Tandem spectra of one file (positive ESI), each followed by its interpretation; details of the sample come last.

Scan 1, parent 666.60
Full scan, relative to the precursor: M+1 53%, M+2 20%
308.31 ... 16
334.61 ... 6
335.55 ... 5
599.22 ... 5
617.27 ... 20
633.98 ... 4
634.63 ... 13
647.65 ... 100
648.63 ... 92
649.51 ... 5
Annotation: Best ion formula, uncertain: C41H80NO5+. The call may need more than this one scan. Eluted at 102.7 min. Collision energy 35.

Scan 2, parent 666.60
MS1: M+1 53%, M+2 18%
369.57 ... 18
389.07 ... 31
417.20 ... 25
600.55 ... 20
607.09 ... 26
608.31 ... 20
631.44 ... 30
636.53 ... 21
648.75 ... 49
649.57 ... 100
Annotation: Best ion formula, uncertain: C41H80NO5+. The call may need more than this one scan. Eluted at 102.6 min. Collision energy 35.

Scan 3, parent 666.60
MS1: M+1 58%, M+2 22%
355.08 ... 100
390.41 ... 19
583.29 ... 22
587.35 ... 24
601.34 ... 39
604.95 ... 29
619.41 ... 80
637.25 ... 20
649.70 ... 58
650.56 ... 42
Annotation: Best ion formula, uncertain: C41H80NO5+. The call may need more than this one scan. Eluted at 102.9 min. Collision energy 35.

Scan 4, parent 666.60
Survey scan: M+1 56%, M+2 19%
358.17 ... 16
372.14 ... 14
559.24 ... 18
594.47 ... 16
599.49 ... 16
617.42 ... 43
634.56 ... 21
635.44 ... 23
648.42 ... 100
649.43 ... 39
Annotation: Best ion formula, uncertain: C41H80NO5+. The call may need more than this one scan. Eluted at 101.5 min. Collision energy 35.

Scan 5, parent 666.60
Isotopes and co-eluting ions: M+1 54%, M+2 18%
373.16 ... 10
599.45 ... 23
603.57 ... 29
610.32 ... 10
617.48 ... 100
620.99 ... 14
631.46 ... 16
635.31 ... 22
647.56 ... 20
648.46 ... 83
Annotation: Best ion formula, uncertain: C41H80NO5+. The call may need more than this one scan. Eluted at 102.3 min. Collision energy 35.

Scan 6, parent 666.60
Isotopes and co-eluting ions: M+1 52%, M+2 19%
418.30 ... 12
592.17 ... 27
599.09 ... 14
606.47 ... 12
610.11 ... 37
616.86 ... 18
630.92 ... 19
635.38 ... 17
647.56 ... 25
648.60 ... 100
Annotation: Best ion formula, uncertain: C41H80NO5+. The call may need more than this one scan. Eluted at 101.9 min. Collision energy 35.

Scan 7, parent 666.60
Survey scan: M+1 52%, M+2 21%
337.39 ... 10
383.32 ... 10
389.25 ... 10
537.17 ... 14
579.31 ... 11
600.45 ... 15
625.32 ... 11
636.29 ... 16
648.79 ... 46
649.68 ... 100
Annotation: Best ion formula, uncertain: C41H80NO5+. The call may need more than this one scan. Eluted at 102.6 min. Collision energy 35.

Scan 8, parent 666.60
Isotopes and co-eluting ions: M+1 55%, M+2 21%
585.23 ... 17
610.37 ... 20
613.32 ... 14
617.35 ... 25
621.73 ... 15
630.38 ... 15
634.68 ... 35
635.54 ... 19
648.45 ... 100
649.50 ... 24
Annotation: Best ion formula, uncertain: C41H80NO5+. The call may need more than this one scan. Eluted at 101.4 min. Collision energy 35.

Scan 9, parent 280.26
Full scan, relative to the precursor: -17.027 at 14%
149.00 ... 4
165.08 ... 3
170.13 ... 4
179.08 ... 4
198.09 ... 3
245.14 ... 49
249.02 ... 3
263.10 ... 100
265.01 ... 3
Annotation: Best ion formula, uncertain: C18H34NO+. The call may need more than this one scan. Eluted at 101.4 min. Collision energy 35.

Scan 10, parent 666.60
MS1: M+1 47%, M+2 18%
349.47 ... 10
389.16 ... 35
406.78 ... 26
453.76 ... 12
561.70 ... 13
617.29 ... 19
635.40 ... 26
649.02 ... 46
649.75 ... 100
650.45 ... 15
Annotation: Best ion formula, uncertain: C41H80NO5+. The call may need more than this one scan. Eluted at 101.6 min. Collision energy 35.

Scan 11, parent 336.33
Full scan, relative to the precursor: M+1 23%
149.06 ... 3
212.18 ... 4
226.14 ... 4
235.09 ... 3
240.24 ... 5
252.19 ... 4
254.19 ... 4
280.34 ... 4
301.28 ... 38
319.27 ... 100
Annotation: Best ion formula, uncertain: C22H42NO+. The call may need more than this one scan. Eluted at 101.7 min. Collision energy 35.

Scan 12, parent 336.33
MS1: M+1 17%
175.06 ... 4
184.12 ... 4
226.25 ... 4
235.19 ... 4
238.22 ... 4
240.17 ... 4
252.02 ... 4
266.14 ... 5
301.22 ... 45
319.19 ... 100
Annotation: Best ion formula, uncertain: C22H42NO+. The call may need more than this one scan. Eluted at 101.6 min. Collision energy 35.

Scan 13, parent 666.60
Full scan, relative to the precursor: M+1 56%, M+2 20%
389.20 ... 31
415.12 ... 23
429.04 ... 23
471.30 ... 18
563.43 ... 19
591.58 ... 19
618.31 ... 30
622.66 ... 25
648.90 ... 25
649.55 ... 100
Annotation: Best ion formula, uncertain: C41H80NO5+. The call may need more than this one scan. Eluted at 101.7 min. Collision energy 35.

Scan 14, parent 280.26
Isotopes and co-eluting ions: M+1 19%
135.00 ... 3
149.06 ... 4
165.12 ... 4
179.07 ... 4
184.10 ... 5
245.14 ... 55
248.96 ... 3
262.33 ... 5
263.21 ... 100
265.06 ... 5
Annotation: Best ion formula, uncertain: C18H34NO+. The call may need more than this one scan. Eluted at 101.2 min. Collision energy 35.

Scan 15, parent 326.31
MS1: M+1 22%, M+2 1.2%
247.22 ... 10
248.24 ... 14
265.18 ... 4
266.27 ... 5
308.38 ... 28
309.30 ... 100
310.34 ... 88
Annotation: Best ion formula, uncertain: C20H40NO2+. The call may need more than this one scan. Eluted at 102.7 min. Collision energy 35.

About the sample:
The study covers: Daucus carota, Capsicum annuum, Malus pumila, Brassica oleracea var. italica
Instrument: LTQ-FT (Thermo Fisher Scientific)
Run details: tissue: peeled bulb; isolate: KDRI2022_SE62_KP012; organism: Allium cepa
Data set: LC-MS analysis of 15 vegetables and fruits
